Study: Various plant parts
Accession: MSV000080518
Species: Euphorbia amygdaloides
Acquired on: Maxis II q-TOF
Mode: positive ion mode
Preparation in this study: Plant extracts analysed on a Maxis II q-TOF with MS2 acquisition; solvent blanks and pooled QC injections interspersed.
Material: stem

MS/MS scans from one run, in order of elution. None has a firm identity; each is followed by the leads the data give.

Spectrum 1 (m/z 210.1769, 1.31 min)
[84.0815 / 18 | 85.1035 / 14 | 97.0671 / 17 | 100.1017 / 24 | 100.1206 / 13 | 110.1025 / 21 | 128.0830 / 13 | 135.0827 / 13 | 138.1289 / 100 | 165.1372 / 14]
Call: Formula: undetermined. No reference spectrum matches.

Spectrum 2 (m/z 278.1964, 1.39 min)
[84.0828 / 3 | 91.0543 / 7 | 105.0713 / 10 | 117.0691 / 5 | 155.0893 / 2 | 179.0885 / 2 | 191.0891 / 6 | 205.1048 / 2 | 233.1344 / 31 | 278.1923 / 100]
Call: Tentative formulas, best first: C17H28NS+ 0.33. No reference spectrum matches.

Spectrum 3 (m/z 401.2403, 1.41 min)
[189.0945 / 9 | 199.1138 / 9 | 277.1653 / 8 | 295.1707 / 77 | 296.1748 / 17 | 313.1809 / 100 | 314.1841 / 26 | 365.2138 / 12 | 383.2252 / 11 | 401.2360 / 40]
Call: Likely calcium adduct ion: CaC18H39N3O2S+.

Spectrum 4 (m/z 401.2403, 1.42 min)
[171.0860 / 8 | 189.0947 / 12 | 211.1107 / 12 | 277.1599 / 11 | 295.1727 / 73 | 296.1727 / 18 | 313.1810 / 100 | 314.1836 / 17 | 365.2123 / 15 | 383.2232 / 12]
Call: Likely calcium adduct ion: CaC18H39N3O2S+.

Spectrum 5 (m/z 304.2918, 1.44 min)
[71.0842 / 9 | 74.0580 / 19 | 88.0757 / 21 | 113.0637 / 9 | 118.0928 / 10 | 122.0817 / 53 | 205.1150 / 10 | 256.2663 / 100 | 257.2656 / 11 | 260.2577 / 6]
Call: Small ions: 88.0757 C4H10NO+, 74.0580 C3H8NO+, 71.0842 C5H11+. Formula: undetermined. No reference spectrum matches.

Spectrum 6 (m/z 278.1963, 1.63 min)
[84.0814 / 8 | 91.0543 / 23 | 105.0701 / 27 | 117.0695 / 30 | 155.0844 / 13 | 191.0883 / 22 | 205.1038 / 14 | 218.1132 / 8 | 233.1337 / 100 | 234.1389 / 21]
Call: Small ions: 84.0814 C5H10N+. Tentative formulas, best first: C17H28NS+ 0.30. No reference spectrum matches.

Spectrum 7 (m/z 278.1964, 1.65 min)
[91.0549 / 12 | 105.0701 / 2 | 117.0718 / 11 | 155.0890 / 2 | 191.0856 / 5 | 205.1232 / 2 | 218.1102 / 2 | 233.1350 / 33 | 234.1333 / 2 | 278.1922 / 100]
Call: Tentative formulas, best first: C17H28NS+ 0.32. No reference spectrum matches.

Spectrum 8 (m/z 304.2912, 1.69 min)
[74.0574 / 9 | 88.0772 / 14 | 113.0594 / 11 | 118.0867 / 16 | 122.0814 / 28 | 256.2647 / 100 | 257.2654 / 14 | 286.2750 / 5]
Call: Small ions: 88.0772 C4H10NO+. Formula: undetermined. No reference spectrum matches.

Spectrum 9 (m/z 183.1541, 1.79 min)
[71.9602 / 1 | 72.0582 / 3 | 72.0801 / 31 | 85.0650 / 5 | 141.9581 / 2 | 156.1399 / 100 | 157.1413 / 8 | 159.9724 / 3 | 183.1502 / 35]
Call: Formula: undetermined. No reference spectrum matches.

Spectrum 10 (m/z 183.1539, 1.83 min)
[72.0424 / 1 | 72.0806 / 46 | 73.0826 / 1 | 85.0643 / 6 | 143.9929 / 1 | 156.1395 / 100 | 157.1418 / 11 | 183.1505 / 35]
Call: Formula: undetermined. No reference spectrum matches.

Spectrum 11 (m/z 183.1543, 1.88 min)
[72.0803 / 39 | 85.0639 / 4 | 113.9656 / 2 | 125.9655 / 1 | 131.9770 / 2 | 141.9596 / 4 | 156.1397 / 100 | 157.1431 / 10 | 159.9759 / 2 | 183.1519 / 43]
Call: Formula: undetermined. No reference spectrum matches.

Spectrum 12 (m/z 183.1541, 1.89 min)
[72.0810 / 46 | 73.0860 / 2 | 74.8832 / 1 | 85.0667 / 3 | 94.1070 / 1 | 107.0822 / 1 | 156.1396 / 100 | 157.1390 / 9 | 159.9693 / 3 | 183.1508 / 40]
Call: Formula: undetermined. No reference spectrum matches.

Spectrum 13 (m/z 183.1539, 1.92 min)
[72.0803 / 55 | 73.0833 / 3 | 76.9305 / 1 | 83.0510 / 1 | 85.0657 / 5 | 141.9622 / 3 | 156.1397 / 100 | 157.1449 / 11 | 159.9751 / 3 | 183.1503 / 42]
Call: Formula: undetermined. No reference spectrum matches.

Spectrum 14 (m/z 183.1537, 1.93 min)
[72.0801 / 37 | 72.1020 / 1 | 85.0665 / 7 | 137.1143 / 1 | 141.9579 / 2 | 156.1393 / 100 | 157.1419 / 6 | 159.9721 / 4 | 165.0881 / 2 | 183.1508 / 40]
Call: Formula: undetermined. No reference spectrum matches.

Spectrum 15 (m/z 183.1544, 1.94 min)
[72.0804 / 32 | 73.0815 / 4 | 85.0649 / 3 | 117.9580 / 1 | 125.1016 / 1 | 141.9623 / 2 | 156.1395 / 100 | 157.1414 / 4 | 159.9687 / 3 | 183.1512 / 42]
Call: Formula: undetermined. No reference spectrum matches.

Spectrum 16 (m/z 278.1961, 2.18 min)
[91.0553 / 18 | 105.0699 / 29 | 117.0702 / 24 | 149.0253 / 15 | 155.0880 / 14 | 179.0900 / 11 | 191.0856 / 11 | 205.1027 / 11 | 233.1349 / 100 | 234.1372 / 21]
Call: Tentative formulas, best first: C17H28NS+ 0.33. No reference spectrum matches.

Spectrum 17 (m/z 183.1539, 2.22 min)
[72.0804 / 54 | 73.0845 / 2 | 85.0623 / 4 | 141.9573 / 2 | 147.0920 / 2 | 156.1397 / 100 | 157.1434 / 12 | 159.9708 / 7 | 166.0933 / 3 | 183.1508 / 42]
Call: Formula: undetermined. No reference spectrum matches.

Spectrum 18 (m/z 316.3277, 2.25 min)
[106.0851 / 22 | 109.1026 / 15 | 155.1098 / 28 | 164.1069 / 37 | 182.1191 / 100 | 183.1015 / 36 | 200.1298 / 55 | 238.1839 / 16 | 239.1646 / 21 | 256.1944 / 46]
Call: Small ions: 109.1026 C8H13+, 106.0851 C4H12NO2+. Formula: undetermined. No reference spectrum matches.

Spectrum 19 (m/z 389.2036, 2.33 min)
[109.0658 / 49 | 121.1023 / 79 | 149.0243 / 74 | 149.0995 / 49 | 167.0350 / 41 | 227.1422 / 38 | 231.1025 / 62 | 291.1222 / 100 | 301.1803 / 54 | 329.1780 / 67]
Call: Small ions: 121.1023 C9H13+. Formula: undetermined. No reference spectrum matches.

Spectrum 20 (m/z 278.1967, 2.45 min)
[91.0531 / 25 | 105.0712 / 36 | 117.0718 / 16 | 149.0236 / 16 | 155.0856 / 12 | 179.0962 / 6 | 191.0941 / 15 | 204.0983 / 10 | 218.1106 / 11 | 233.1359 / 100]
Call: Tentative formulas, best first: C13H28NO5+ 0.43. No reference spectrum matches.

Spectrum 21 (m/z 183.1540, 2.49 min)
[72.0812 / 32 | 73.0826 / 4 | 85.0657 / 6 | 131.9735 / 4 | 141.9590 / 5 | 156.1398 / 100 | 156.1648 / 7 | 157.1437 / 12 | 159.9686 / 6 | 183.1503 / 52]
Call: Formula: undetermined. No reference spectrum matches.

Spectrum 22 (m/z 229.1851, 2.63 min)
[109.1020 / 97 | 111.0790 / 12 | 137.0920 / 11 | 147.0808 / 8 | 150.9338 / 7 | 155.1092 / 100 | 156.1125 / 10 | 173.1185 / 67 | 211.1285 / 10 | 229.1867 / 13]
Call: Formula: undetermined. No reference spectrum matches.

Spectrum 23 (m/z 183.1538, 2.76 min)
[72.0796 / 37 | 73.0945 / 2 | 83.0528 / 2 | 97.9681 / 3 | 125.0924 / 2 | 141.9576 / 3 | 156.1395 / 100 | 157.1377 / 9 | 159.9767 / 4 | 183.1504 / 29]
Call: Formula: undetermined. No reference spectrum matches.

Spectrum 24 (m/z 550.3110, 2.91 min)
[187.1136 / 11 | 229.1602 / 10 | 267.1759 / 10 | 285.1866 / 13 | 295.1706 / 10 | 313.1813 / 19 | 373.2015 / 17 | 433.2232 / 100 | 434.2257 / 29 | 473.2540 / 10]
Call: Tentative formulas, best first: C26H49NO9P+ 0.09. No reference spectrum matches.

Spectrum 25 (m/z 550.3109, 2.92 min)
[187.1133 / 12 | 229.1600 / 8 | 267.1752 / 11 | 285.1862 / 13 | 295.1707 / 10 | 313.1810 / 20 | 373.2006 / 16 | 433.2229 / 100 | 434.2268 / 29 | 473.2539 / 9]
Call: Tentative formulas, best first: C26H49NO9P+ 0.12. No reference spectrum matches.

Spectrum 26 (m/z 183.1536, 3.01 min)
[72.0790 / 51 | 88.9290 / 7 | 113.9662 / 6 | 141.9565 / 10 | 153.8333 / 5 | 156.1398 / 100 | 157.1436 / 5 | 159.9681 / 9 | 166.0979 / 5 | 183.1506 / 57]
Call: Formula: undetermined. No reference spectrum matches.

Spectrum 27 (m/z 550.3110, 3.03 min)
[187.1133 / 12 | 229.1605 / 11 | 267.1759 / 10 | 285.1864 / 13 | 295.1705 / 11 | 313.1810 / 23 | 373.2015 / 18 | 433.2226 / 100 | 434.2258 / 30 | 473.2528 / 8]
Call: Tentative formulas, best first: C26H49NO9P+ 0.09. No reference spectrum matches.

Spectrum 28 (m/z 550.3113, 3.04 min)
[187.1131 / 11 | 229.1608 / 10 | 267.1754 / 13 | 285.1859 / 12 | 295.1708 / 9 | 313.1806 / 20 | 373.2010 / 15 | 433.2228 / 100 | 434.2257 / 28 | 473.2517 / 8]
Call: Tentative formulas, best first: C26H49NO9P+ 0.09. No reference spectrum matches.

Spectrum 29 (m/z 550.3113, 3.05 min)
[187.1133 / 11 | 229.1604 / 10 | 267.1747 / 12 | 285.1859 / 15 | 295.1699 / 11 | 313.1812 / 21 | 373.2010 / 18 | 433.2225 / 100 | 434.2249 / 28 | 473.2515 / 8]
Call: Tentative formulas, best first: C26H49NO9P+ 0.08. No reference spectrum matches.

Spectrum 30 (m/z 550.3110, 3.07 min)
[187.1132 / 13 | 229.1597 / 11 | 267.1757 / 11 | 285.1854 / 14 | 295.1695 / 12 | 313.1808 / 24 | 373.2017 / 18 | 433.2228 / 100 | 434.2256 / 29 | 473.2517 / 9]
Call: Tentative formulas, best first: C26H49NO9P+ 0.09. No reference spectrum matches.

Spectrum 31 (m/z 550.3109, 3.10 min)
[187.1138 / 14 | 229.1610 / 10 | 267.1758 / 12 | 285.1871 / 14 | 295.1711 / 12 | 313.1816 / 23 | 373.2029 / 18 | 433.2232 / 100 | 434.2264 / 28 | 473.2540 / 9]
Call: Tentative formulas, best first: C26H49NO9P+ 0.11. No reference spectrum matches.

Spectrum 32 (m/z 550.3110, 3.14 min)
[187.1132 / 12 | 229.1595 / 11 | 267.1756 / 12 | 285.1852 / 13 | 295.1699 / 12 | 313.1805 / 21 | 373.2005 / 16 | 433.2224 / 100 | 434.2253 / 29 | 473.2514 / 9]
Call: Tentative formulas, best first: C26H49NO9P+ 0.09. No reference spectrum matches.

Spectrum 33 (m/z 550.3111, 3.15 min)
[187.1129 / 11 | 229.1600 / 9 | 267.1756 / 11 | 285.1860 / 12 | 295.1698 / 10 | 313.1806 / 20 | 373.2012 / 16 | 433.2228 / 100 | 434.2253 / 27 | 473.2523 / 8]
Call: Tentative formulas, best first: C26H49NO9P+ 0.09. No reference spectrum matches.

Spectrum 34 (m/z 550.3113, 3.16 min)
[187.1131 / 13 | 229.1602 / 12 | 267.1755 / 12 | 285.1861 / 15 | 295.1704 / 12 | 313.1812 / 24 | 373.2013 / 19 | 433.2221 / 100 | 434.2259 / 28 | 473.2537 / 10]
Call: Tentative formulas, best first: C26H49NO9P+ 0.08. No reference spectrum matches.
